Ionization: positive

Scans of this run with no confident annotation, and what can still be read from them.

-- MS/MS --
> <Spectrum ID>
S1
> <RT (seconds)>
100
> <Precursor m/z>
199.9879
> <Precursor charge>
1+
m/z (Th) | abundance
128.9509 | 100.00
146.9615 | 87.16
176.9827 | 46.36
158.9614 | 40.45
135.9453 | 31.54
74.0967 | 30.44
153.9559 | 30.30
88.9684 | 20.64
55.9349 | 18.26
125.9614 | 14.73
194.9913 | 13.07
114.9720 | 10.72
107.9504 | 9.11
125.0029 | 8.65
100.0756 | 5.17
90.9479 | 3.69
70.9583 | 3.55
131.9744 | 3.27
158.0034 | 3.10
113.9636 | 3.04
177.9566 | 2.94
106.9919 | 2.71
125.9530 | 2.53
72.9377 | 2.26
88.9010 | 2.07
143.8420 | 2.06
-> Reads as inorganic or metal-containing ion. (p = 0.80)

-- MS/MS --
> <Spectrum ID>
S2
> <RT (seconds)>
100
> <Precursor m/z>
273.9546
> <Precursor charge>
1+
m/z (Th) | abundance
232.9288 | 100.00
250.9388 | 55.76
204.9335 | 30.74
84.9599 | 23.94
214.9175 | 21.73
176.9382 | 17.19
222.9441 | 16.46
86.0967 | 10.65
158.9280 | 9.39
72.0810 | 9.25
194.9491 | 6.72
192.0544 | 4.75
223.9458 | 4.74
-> Reads as inorganic or metal-containing ion. (p = 0.80)

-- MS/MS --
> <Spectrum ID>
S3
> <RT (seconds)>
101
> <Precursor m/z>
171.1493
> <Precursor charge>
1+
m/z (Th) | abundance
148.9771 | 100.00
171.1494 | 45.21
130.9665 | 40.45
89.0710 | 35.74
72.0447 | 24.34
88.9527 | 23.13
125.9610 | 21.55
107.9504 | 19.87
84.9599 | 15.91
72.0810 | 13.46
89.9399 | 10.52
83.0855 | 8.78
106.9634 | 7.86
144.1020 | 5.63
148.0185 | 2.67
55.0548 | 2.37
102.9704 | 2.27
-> Best ion formula, uncertain: C9H19N2O+. Some main peaks are unassigned, so the spectrum may be mixed.

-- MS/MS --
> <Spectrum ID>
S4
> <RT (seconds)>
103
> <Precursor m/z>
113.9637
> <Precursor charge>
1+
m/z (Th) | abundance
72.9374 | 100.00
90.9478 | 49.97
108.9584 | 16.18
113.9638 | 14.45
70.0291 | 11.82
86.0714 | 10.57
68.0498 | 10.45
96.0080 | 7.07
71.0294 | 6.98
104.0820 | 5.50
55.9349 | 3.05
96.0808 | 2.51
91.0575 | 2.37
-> Likely iron adduct ion: FeC2H4NO+. (p = 0.97)

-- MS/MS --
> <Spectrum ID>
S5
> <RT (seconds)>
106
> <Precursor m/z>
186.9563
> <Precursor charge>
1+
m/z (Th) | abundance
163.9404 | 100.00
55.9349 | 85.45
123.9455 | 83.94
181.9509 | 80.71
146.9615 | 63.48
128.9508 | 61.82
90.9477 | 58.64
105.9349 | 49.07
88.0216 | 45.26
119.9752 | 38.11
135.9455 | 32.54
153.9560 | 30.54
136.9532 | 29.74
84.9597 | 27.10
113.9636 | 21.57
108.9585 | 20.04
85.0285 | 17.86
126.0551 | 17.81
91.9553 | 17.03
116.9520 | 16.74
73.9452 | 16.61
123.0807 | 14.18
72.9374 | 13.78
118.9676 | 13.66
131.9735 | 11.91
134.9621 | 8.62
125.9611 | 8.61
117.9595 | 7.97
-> Reads as inorganic or metal-containing ion. (p = 0.80)

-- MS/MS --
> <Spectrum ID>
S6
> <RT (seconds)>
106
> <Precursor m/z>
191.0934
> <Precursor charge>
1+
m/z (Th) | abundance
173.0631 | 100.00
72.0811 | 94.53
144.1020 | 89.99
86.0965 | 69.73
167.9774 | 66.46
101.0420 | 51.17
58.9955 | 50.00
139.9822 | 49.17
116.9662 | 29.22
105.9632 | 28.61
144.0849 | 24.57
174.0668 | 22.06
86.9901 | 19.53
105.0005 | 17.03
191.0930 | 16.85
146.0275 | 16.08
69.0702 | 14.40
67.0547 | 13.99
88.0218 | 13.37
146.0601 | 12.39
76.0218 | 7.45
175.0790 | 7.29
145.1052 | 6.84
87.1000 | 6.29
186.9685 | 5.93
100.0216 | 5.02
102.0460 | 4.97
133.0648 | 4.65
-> C8H16NO2S+; most likely C8H15NO2S as [M+H]+. No structure assigned. Likely class: Carboxylic acids and derivatives. What was isolated is the M+1 isotope of that ion. (p = 0.90)

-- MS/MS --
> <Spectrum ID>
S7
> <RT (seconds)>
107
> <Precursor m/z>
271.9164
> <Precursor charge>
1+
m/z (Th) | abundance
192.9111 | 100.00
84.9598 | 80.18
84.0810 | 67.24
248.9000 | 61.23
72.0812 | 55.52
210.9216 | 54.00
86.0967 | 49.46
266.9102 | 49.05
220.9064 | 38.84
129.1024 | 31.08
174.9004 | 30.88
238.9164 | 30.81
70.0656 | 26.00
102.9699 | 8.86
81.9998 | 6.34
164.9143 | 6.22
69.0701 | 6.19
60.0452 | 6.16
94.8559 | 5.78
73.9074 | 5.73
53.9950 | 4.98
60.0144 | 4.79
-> Reads as inorganic or metal-containing ion. (p = 0.80)

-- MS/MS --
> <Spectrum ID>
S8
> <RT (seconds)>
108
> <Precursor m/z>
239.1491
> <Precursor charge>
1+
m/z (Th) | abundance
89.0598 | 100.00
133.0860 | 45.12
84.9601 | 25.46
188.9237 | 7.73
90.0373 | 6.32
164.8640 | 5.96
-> [M+H]+ of C10H22O6; best candidate, uncertain: pentaethylene glycol, OCCOCCOCCOCCOCCO. (p = 0.70).
Chance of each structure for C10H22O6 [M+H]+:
  pentaethylene glycol, OCCOCCOCCOCCOCCO: 70%
  other: 30%
Assigned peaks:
  133.0860 C6H13O3+
  89.0598 C4H9O2+
